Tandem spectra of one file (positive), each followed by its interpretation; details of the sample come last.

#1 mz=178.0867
60.056,33%;84.960,100%;85.029,33% C4H5O2+ (C6H7N lost);95.061,29%;120.081,32% C8H10N+ (C2H2O2 lost);121.065,86% C8H9O+ (C2H3NO lost);129.982,39%;134.060,43% C8H8NO+ (C2H4O lost);138.092,50%;147.992,30%;148.040,55% C8H6NO2+ (C2H6 lost);152.071,47% C8H10NO2+ (C2H2 lost);162.055,82% C9H8NO2+ (CH4 lost);162.092,62%
-> Ion formula C10H12NO2+; adduct and structure open. Observed at 8.1 min.

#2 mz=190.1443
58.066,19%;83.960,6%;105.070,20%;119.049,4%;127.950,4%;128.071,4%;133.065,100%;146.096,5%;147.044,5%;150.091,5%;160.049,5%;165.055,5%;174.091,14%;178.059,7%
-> Ion formula C9H20NO3+; adduct and structure open. Much of the strong signal is not assigned to this ion. Observed at 10.5 min.

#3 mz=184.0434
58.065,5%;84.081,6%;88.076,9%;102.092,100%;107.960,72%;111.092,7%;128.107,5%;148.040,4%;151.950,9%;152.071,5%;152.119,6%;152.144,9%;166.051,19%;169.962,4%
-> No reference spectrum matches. Formula: undetermined. Fragments with one fitting formula: 152.071 C8H10NO2+, 58.065 C3H8N+. Observed at 10.7 min.

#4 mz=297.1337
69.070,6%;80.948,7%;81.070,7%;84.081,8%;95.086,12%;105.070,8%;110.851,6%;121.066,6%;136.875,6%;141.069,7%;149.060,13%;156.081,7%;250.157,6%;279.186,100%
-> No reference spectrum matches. Formula: undetermined. Fragments with one fitting formula: 105.070 C8H9+, 95.086 C7H11+, 84.081 C5H10N+, 81.070 C6H9+, 69.070 C5H9+. Observed at 11.3 min.

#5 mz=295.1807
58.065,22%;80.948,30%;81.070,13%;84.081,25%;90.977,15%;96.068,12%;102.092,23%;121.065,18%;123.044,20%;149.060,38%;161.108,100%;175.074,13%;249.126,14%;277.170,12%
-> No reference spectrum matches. Formula: undetermined. Mass differences fit H2O to 277.170. Fragments with one fitting formula: 161.108 C10H13N2+, 121.065 C8H9O+, 102.092 C5H12NO+, 84.081 C5H10N+, 81.070 C6H9+, 58.065 C3H8N+. Observed at 11.6 min.

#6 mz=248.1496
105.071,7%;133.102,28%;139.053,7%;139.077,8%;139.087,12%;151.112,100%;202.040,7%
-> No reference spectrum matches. Candidate ion formulas, none certain: C11H22NO5+ 0.22. Fragments with one fitting formula: 139.087 C7H11N2O+. Observed at 12.2 min.

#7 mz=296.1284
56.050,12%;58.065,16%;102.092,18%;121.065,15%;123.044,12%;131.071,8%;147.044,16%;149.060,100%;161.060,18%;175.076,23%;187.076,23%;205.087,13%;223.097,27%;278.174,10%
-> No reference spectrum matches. Candidate ion formulas, none certain: C18H18NO3+ 0.81. Assuming C18H18NO3+: peaks explained: 205.087 C12H13O3+, 187.076 C12H11O2+, 175.076 C11H11O2+, 161.060 C10H9O2+, 149.060 C9H9O2+, 147.044 C9H7O2+, 131.071 C6H11O3+, 123.044 C7H7O2+, 121.065 C8H9O+, 58.065 C3H8N+, 56.050 C3H6N+. Observed at 12.3 min.

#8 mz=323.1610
81.070,3%;84.081,17% C5H10N+;86.097,100% C5H12N+;91.055,76% C7H7+;109.045,4%;110.097,3%;160.076,5% C10H10NO+;184.076,6%;198.092,3%;233.165,43% C14H21N2O+ (C2H2O4 lost);253.134,5%;264.139,2%;279.150,3%;307.181,16%
-> Ion C16H23N2O5+, likely [M+H]+ of C16H22N2O5; structure open. Observed at 13.0 min.

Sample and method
MS platform: Q Exactive
Preparation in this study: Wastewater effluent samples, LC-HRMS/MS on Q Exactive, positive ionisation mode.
Method: positive mode LC-MS/MS Q Exactive
Material: wastewater effluent
Project: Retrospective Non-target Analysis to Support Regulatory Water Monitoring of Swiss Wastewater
Tags: wastewater, wastewater effluent
Accession: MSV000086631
